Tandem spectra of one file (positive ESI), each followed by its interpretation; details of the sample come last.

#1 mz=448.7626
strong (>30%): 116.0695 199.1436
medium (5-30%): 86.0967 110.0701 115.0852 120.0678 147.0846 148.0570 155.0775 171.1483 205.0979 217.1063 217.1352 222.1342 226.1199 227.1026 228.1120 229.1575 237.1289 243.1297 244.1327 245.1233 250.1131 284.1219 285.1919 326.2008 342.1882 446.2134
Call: Small ions: 116.0695 C5H10NO2+, 115.0852 C5H11N2O+, 86.0967 C5H12N+. Retention 204 s.

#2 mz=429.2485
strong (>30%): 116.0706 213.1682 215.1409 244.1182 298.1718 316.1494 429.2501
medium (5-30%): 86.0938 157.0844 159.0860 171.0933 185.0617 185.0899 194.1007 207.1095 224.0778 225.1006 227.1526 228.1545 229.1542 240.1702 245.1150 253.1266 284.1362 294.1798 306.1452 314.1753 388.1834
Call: Small ions: 116.0706 C5H10NO2+. Retention 230 s.

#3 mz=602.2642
strong (>30%): 116.0704 [C5H10NO2+] 120.0832 [C5H14NS+] 217.1328 [C13H17N2O+] 229.1509 245.1234 [C9H17N4O4+] 265.1566 340.1358 360.1928 487.2088 602.2657 [precursor]
medium (5-30%): 86.0979 [C5H12N+] 167.0777 183.1468 201.1197 212.1027 [C9H14N3O3+] 218.1348 227.0655 246.1357 263.1435 312.1485 332.1489 341.1345 361.1920 365.2154 402.1808 459.2096 488.2058 489.2132
Call: C29H40N5O7S+; most likely C29H39N5O7S as [M+H]+. No structure assigned. Estimated probability 0.87. Retention 207 s.
Structure candidates for C29H39N5O7S [M+H]+, most likely first: CSCCC(NC(=O)C1CCC(=O)N1)C(=O)N1CCCC1C(=O)NC(Cc1ccccc1)C(=O)N1CCCC1C(=O)O (in silico), p=0.15; something else, p=0.85

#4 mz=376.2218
strong (>30%): 174.1280 [C12H16N+] 376.2219 [precursor]
medium (5-30%): 217.1332 [C13H17N2O+ loss of C7H13NO3] 231.1453 259.1447 [C15H19N2O2+ loss of C5H11NO2] 263.1393 [C14H19N2O3+ loss of C6H11NO] 264.1431
weak (<5%): 86.0944 [C5H12N+] 106.0637 [C7H8N+] 118.0664 [C8H8N+] 173.1309 [C13H17+] 175.1296 218.1400 [C10H20NO4+ loss of C10H10N2] 232.1444 [C13H18N3O+ loss of C7H12O3] 247.1678 277.1660
Call: Tentative composition C20H30N3O4+. Estimated probability 0.88. Retention 226 s.

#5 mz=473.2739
strong (>30%): 215.1373 [C10H19N2O3+] 231.1480 [C14H19N2O+] 259.1428 473.2739 [precursor]
medium (5-30%): 174.1269 [C12H16N+] 216.1376 [C14H18NO+] 232.1507 360.1897 [C19H26N3O4+ loss of C6H11NO]
weak (<5%): 169.1333 [C9H17N2O+] 175.1326 203.1503 [C8H19N4O2+] 229.1543 [C11H21N2O3+] 243.1090 [C9H15N4O4+] 260.1505 [C12H22NO5+] 296.1000 356.1968 [C20H26N3O3+ loss of C5H11NO2] 361.1935 455.2598 [C25H35N4O4+ loss of H2O]
Call: Tentative composition C25H37N4O5+. Estimated probability 0.71. Retention 223 s.

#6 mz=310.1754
strong (>30%): 165.1006 [C9H13N2O+ loss of C6H11NO3] 310.1746 [precursor]
medium (5-30%): 120.0789 [C8H10N+ loss of C7H14N2O4] 166.0873 [C9H12NO2+ loss of C6H12N2O2] 193.0958 [C10H13N2O2+ loss of C5H11NO2]
weak (<5%): 76.0406 [C2H6NO2+] 116.0860 135.0934 137.0899 154.0696 167.1068 180.1002 [C10H14NO2+ loss of C5H10N2O2] 184.0938 195.1122 [C10H15N2O2+ loss of C5H9NO2] 201.1032 [C12H13N2O+ loss of C3H11NO3] 201.1244 [C9H17N2O3+ loss of C6H7NO] 202.1064 [C9H16NO4+ loss of C6H8N2] 218.1415 226.1225 229.1127 243.0678 245.1227 248.1687 255.0764 264.1392 264.1598 265.1705 308.2585
Call: C15H24N3O4+; most likely C15H23N3O4 as [M+H]+. No structure assigned. Likely class: Carboxylic acids and derivatives. This scan alone may not settle the call. Estimated probability 0.80. Retention 204 s.

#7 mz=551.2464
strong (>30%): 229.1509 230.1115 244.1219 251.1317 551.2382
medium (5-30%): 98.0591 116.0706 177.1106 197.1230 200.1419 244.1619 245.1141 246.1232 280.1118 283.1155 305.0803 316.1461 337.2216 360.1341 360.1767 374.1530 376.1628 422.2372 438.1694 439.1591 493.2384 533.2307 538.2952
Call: Small ions: 116.0706 C5H10NO2+. Retention 234 s.

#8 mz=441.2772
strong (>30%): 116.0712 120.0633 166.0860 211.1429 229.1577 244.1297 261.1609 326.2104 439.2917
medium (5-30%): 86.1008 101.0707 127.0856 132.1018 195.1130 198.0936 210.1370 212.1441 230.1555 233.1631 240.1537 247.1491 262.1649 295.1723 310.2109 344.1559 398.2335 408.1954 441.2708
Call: Small ions: 116.0712 C5H10NO2+, 101.0707 C4H9N2O+. Retention 209 s.

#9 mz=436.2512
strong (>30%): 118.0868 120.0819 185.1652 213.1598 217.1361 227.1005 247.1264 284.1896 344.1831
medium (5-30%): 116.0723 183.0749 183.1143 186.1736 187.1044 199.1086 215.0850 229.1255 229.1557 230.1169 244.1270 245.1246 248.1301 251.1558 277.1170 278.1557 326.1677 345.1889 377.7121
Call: Small ions: 118.0868 C5H12NO2+, 116.0723 C5H10NO2+. Retention 207 s.

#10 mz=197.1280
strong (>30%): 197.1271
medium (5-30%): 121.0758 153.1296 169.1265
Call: Tentative composition C10H17N2O2+. This scan alone may not settle the call. Retention 218 s.

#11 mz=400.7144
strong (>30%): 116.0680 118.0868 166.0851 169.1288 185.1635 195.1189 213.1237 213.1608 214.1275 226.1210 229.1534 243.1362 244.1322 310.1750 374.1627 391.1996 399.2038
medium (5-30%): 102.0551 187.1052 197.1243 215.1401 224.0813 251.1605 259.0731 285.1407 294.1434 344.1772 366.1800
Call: Small ions: 118.0868 C5H12NO2+, 102.0551 C4H8NO2+. Retention 204 s.

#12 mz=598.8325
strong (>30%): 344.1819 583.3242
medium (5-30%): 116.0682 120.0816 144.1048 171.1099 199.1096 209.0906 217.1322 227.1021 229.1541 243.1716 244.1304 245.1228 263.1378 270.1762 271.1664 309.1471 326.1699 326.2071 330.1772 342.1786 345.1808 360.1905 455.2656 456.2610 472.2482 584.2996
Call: Unassigned. Retention 220 s.

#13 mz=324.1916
strong (>30%): 179.1184 [C10H15N2O+ loss of C6H11NO3] 324.1931 [precursor]
medium (5-30%): 131.0705 [C6H11O3+ loss of C10H15N3O] 147.0783 158.0806 [C7H12NO3+ loss of C9H14N2O] 165.1084 166.1128 178.0687 179.0904 207.1101 [C11H15N2O2+ loss of C5H11NO2] 208.1104 [C15H14N+ loss of CH12N2O4] 229.1234 [C15H17O2+ loss of CH9N3O2] 244.1217 286.2791 295.1464
weak (<5%): 116.0702 [C5H10NO2+] 225.1151
Call: Tentative composition C16H26N3O4+. This scan alone may not settle the call. Estimated probability 0.71. Retention 225 s.

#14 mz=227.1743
strong (>30%): 227.1745 [precursor]
medium (5-30%): 154.1584 [C10H20N+ loss of C2H3NO2] 182.1532 [C11H20NO+ loss of CH3NO]
weak (<5%): 86.0999 97.0593 98.0932 114.0918 [C6H12NO+ loss of C6H11NO] 115.0826 143.1499 171.1094 183.1348 199.1020 199.1777 201.0625 214.1084
Call: C12H23N2O2+; most likely C12H22N2O2 as [M+H]+. No structure assigned. This scan alone may not settle the call. Estimated probability 0.92. Retention 204 s.
Structure candidates for C12H22N2O2 [M+H]+, most likely first: Cyclo(L-leucyl-leucyl), CC(C)CC1NC(=O)C(CC(C)C)NC1=O, p=0.25; Cyclo-(Leu-Ile), CCC(C)C1N=C(O)C(CC(C)C)N=C1O, p=0.13; cyclo(L-isoleucyl-isoleucyl), CCC(C)C1NC(=O)C(C(C)CC)NC1=O, p=0.07; something else, p=0.55

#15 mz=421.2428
strong (>30%): 207.1144 215.1402 229.1557 263.1406
medium (5-30%): 116.0768 136.0694 162.0618 177.0257 219.1361 230.1185 [C14H16NO2+ loss of C7H17N3O3] 230.1585 234.1367 237.1664 245.1145 251.1379 [C13H19N2O3+ loss of C8H14N2O2] 257.1407 260.1180 261.1237 [C14H17N2O3+ loss of C7H16N2O2] 275.1487 [C14H19N4O2+ loss of C7H14O3] 279.1729 285.1258 353.1670 378.2321 380.1383 399.1563 404.2224 406.2423 413.2197
Call: C21H33N4O5+; most likely C21H32N4O5 as [M+H]+. No structure assigned. This scan alone may not settle the call. Estimated probability 0.76. Retention 221 s.

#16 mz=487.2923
strong (>30%): 215.1382 [C10H19N2O3+] 229.1461 [C13H17N4+] 273.1603 [C16H21N2O2+] 487.2872 [precursor]
medium (5-30%): 116.0742 188.1425 [C13H18N+] 201.1227 [C9H17N2O3+] 211.1452 [C11H19N2O2+] 211.1821 [C12H23N2O+] 216.1438 230.1347 245.1665 [C15H21N2O+] 257.1315 [C20H17+] 263.1449 [C19H19O+] 264.0627 265.1470 [C16H17N4+] 273.1272 277.1874 279.1541 303.1393 309.1562 313.0960 326.2112 [C21H28NO2+ loss of C5H11N3O3] 355.1610 [C20H23N2O4+ loss of C6H16N2O] 374.2096 385.2351 388.1964 439.4130
Call: C26H39N4O5+; most likely C26H38N4O5 as [M+H]+. No structure assigned. This scan alone may not settle the call. Estimated probability 0.72. Retention 227 s.

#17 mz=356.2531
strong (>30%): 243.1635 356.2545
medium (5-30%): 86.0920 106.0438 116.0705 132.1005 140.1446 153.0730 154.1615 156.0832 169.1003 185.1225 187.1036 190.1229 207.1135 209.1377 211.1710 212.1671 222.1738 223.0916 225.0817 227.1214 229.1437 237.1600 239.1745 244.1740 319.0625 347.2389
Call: Ion formula C18H34N3O4+; adduct and structure open. This scan alone may not settle the call. Retention 196 s.

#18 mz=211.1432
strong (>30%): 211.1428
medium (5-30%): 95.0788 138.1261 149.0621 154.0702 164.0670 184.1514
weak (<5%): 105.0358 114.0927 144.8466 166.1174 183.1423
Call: Tentative composition C11H19N2O2+. This scan alone may not settle the call. Retention 231 s.

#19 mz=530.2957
strong (>30%): 229.1535 [C11H21N2O3+] 530.2939 [precursor]
medium (5-30%): 86.0971 [C5H12N+] 127.0833 155.0802 [C7H11N2O2+] 157.1309 185.1286 [C9H17N2O2+] 185.1577 213.1584 [C11H21N2O2+] 230.1561 245.1833 [C12H25N2O3+] 282.1830 284.1994 285.1987 [C18H25N2O+] 302.1528 [C16H20N3O3+] 344.2510 [C17H34N3O4+ loss of C10H6N2O2] 369.2827 376.2234 397.2795 398.2875 528.3660
weak (<5%): 217.1296 [C8H17N4O3+] 284.1334 [C11H18N5O4+] 303.1575
Call: Tentatively CCC(C)C(NC(=O)C1CCCN1C(=O)C(Cc1ccccc1)NC(=O)C1CCCN1C(=O)CN)C(=O)O or a related isomer (C27H39N5O6, [M+H]+). Likely class: Polypeptides. Estimated probability 0.50. Retention 200 s.
Structure candidates for C27H39N5O6 [M+H]+, most likely first: CC(C)CC(NC(=O)C1CCCN1C(=O)C(Cc1ccccc1)NC(=O)C1CCCN1C(=O)CN)C(=O)O, p=0.16; CCC(C)C(NC(=O)C1CCCN1C(=O)C(Cc1ccccc1)NC(=O)C1CCCN1C(=O)CN)C(=O)O, p=0.13; something else, p=0.71

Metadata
Organism or sample type: Staphylococcus epidermidis
Acquired on: maXis
Preparation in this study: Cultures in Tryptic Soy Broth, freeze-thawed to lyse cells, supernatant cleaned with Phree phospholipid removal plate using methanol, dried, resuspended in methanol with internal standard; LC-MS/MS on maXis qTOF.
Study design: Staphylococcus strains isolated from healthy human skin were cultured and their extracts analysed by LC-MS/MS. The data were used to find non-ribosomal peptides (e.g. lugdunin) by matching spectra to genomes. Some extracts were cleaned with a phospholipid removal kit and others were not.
Material: bacterial culture supernatant extract
Extract: methanol
Setting: healthy human skin isolate
Medium: Tryptic Soy Broth
Data set: Staphylococcus healthy skin isolates
MassIVE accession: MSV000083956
